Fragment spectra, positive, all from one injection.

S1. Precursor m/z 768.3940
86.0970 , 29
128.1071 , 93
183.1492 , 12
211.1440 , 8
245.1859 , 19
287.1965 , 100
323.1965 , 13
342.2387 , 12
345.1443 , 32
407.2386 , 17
Small ions: 128.1071 C7H14NO+, 86.0970 C5H12N+. tR 221 s.

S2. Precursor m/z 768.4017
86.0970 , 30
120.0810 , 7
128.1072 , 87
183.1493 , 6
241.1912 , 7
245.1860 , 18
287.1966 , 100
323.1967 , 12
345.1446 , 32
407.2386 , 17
Small ions: 128.1072 C7H14NO+, 120.0810 C8H10N+, 86.0970 C5H12N+. tR 222 s.

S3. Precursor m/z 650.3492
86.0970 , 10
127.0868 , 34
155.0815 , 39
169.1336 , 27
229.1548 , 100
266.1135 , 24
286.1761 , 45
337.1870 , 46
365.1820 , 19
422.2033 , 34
C30H48N7O9+; most likely C30H47N7O9 as [M+H]+. No structure assigned. tR 229 s.
Peaks: 422.2033 C19H28N5O6+; 286.1761 C13H24N3O4+; 266.1135 C12H16N3O4+; 229.1548 C11H21N2O3+; 169.1336 C9H17N2O+; 155.0815 C7H11N2O2+; 127.0868 C6H11N2O+; 86.0970 C5H12N+

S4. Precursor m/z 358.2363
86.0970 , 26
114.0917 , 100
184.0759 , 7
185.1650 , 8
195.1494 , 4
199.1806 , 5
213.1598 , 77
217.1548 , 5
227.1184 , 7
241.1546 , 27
Small ions: 114.0917 C6H12NO+, 86.0970 C5H12N+. tR 236 s.

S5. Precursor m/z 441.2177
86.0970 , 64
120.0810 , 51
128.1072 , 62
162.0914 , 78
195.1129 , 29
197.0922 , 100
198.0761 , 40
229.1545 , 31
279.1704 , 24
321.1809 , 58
Small ions: 128.1072 C7H14NO+, 120.0810 C8H10N+, 86.0970 C5H12N+. tR 242 s.

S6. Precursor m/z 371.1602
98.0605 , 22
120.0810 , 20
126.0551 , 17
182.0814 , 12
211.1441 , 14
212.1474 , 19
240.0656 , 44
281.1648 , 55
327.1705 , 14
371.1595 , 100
Best ion formula, uncertain: C20H23N2O5+. tR 246 s.
Peaks: 371.1595 C20H23N2O5+ (precursor); 327.1705 C19H23N2O3+; 281.1648 C18H21N2O+; 240.0656 C14H10NO3+; 182.0814 C9H12NO3+; 126.0551 C6H8NO2+; 120.0810 C8H10N+; 98.0605 C5H8NO+

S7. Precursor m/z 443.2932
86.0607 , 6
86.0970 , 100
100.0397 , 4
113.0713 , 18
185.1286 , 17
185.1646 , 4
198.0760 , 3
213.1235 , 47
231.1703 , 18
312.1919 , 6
Formula candidates: C23H43N2O4S+, score 0.10. Small ions: 113.0713 C5H9N2O+, 86.0970 C5H12N+, 86.0607 C4H8NO+. tR 255 s.

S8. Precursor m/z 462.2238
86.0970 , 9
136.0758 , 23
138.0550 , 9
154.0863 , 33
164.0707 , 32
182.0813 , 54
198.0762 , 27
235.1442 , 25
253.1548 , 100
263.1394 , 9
Formula candidates: C23H32N3O7+, score 0.85. The first would be C23H31N3O7 as [M+H]+. Under C23H32N3O7+: peaks explained: 263.1394 C14H19N2O3+, 253.1548 C13H21N2O3+, 235.1442 C13H19N2O2+, 198.0762 C9H12NO4+, 182.0813 C9H12NO3+, 164.0707 C9H10NO2+, 154.0863 C8H12NO2+, 138.0550 C7H8NO2+, 136.0758 C8H10NO+, 86.0970 C5H12N+. tR 258 s.

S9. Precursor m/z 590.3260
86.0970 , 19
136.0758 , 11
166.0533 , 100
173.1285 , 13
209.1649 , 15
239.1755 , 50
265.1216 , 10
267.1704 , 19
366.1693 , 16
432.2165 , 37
Formula candidates: C31H48N3O6S+, score 0.31. Small ions: 173.1285 C8H17N2O2+, 136.0758 C8H10NO+, 86.0970 C5H12N+. tR 261 s.

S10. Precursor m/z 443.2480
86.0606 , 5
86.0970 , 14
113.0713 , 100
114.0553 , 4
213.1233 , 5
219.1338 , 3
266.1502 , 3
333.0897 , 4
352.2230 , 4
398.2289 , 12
Small ions: 113.0713 C5H9N2O+, 86.0970 C5H12N+. tR 263 s.

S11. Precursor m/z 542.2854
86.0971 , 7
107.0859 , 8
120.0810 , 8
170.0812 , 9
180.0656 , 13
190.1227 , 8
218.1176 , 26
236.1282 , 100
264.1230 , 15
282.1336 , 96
Formula candidates: C29H40N3O7+, score 0.08. Small ions: 170.0812 C8H12NO3+, 120.0810 C8H10N+, 107.0859 C8H11+, 86.0971 C5H12N+. tR 267 s.

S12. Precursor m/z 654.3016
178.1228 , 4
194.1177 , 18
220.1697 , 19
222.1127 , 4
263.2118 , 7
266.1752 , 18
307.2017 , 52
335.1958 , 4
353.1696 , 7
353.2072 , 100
Formula candidates: C34H44N3O10+, score 0.09. tR 272 s.

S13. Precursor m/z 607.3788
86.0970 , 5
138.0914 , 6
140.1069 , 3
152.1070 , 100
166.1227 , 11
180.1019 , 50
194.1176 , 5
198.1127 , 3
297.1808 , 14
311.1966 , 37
Formula candidates: C29H55N2O11+, score 0.09. Small ions: 166.1227 C10H16NO+, 152.1070 C9H14NO+, 138.0914 C8H12NO+, 86.0970 C5H12N+. tR 290 s.

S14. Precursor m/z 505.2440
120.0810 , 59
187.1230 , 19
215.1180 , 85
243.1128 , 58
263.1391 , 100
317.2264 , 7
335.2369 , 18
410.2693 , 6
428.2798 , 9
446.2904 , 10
Small ions: 120.0810 C8H10N+. tR 300 s.

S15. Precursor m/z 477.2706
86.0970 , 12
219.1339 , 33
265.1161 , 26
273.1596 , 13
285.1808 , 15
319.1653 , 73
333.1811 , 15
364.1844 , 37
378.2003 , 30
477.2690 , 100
Small ions: 86.0970 C5H12N+. tR 305 s.

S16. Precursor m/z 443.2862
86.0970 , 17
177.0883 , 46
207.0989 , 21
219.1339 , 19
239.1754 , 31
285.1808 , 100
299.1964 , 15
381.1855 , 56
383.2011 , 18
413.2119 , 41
Small ions: 86.0970 C5H12N+. tR 308 s.

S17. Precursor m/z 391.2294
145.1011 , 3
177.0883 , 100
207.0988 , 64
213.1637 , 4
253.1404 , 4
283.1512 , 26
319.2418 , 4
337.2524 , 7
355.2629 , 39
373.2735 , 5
[M+H]+ of C15H30N6O6, probably Hexa(methoxymethyl)melamine, COCN(COC)c1nc(N(COC)COC)nc(N(COC)COC)n1. Likely class: Organonitrogen compounds. tR 309 s.
Peaks: 253.1404 C9H21N2O6+; 207.0988 C8H11N6O+; 177.0883 C7H9N6+
Chance of each structure for C15H30N6O6 [M+H]+: Hexa(methoxymethyl)melamine, COCN(COC)c1nc(N(COC)COC)nc(N(COC)COC)n1 (89%); none of these (11%)

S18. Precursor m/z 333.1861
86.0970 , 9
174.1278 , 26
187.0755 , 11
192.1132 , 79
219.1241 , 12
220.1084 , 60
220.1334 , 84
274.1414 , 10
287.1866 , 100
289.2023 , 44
Small ions: 174.1278 C12H16N+, 86.0970 C5H12N+. tR 314 s.

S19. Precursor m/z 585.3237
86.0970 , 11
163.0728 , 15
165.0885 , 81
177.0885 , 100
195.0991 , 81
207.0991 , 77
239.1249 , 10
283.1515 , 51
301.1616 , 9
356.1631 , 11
Small ions: 86.0970 C5H12N+. tR 314 s.

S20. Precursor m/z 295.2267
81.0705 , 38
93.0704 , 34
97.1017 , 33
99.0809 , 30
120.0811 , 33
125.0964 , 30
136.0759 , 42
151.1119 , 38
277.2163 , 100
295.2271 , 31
Mass differences fit H2O to 277.2163. Small ions: 151.1119 C10H15O+, 125.0964 C8H13O+, 99.0809 C6H11O+, 97.1017 C7H13+, 93.0704 C7H9+, 81.0705 C6H9+. tR 315 s.

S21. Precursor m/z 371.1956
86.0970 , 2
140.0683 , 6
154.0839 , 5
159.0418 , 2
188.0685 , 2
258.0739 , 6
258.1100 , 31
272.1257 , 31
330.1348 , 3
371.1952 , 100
C19H28N2NaO4+; most likely C19H28N2O4 as [M+Na]+. No structure assigned. Another ion of the same compound would help confirm this. tR 320 s.
Peaks: 371.1952 C19H28N2NaO4+ (precursor); 272.1257 C14H19NNaO3+; 258.1100 C13H17NNaO3+; 258.0739 C12H13NNaO4+; 188.0685 C9H11NNaO2+; 159.0418 C8H8NaO2+; 154.0839 C6H13NNaO2+; 140.0683 C5H11NNaO2+; 86.0970 C5H12N+

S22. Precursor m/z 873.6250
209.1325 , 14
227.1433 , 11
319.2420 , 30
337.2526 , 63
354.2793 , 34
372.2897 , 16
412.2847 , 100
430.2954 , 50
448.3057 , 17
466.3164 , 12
C50H85N2O10+; most likely C50H81NO10 as [M+NH4]+. No structure assigned. tR 324 s.
Peaks: 466.3164 C26H44NO6+; 448.3057 C26H42NO5+; 430.2954 C26H40NO4+; 412.2847 C26H38NO3+; 372.2897 C24H38NO2+; 354.2793 C24H36NO+; 337.2526 C24H33O+; 319.2420 C24H31+; 227.1433 C16H19O+; 209.1325 C16H17+
Chance of each structure: CC(CCC(=O)NCC(=O)OC1CCC2(C)C(C1)CC(O)C1C2CC(O)C2(C)C(C(C)CCC(=O)O)CCC12)C1CCC2C3C(O)CC4CC(O)CCC4(C)C3CC(O)C12C as [M+NH4]+ (20%); CC(CCC(=O)NC(O)C(O)NC(=O)CCC(C)C1CCC2C3C(O)CC4CC(O)CCC4(C)C3CC(O)C12C)C1CCC2C3C(O)CC4CC(O)CCC4(C)C3CC(O)C12C as [M+H]+ (in silico) (6%); CC(CCC(=O)OC1CCC2(C)C(C1)CC(O)C1C2CC(O)C2(C)C(C(C)CCC(=O)NCC(=O)O)CCC12)C1CCC2C3C(O)CC4CC(O)CCC4(C)C3CC(O)C12C as [M+NH4]+ (5%); none of these (69%)

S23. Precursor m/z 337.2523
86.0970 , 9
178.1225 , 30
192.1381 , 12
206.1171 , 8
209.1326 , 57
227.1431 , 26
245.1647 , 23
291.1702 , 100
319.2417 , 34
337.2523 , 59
Best ion formula, uncertain: C24H33O+. May be an in-source fragment. tR 325 s.

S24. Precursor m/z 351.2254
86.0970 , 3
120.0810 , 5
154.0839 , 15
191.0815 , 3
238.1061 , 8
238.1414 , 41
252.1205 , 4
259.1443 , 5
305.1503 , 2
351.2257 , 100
C17H32N2NaO4+; most likely C17H32N2O4 as [M+Na]+. No structure assigned. Likely class: Carboxylic acids and derivatives. Another ion of the same compound would help confirm this. tR 330 s.
Peaks: 351.2257 C17H32N2NaO4+ (precursor); 252.1205 C11H19NNaO4+; 238.1414 C11H21NNaO3+; 238.1061 C10H17NNaO4+; 154.0839 C6H13NNaO2+; 120.0810 C8H10N+; 86.0970 C5H12N+

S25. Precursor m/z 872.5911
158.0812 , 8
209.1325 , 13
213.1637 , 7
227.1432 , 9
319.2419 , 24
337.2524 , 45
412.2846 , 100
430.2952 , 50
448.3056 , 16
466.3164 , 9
Small ions: 158.0812 C7H12NO3+. tR 332 s.

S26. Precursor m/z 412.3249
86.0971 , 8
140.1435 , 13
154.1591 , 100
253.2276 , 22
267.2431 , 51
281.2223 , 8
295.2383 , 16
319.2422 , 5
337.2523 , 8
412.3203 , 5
Small ions: 154.1591 C10H20N+, 140.1435 C9H18N+, 86.0971 C5H12N+. tR 343 s.

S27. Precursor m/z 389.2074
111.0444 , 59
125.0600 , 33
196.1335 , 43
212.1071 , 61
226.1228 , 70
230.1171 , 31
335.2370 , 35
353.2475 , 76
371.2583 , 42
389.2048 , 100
Small ions: 125.0600 C7H9O2+, 111.0444 C6H7O2+. tR 344 s.

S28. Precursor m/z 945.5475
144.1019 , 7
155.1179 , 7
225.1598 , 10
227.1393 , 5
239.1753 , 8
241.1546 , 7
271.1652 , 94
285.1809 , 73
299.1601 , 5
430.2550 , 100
Small ions: 155.1179 C8H15N2O+, 144.1019 C7H14NO2+. tR 347 s.

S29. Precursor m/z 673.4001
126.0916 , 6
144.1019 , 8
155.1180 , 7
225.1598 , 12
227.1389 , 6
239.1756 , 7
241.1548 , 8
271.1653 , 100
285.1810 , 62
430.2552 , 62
Small ions: 155.1180 C8H15N2O+, 144.1019 C7H14NO2+, 126.0916 C7H12NO+. tR 348 s.

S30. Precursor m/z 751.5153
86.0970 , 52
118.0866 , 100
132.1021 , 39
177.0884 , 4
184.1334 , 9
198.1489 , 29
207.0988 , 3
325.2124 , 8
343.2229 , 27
Small ions: 132.1021 C6H14NO2+, 118.0866 C5H12NO2+, 86.0970 C5H12N+. tR 355 s.

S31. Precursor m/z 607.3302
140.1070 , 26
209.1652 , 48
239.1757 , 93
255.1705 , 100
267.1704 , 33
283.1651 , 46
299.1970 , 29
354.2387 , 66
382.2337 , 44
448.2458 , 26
Small ions: 140.1070 C8H14NO+. tR 362 s.

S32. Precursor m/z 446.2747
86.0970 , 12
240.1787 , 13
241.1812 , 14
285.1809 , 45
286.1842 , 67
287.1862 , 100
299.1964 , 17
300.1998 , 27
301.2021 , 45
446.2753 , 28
Small ions: 86.0970 C5H12N+. tR 362 s.

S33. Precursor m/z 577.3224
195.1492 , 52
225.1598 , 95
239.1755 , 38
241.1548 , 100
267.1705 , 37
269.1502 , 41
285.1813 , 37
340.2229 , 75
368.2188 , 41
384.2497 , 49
Unknown. tR 372 s.

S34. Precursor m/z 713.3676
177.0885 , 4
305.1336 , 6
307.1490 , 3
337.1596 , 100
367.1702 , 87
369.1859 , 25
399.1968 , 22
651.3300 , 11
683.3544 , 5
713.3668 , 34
Formula candidates: C41H54NaO9+, score 0.08. tR 372 s.

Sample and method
Mass spectrometer: Q Exactive
Medium: iron-supplemented medium
Extract: PPL SPE, not acidified
Run type: medium control
Study: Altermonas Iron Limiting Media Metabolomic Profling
